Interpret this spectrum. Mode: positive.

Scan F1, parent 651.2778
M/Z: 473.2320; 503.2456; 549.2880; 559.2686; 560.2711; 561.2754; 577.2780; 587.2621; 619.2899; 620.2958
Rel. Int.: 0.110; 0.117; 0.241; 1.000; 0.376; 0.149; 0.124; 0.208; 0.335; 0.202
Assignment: Best ion formula, uncertain: C37H39N4O7+. The call may need more than this one scan. tR 10.1 min.

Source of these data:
Organism or sample type: Cyanobacteria
Instrument: maXis
Preparation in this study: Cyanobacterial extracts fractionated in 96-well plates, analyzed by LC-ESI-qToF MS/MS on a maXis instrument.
Run details: method: LC-ESI-qToF MS/MS, maXis
Project: Cyanobacteria
Accession: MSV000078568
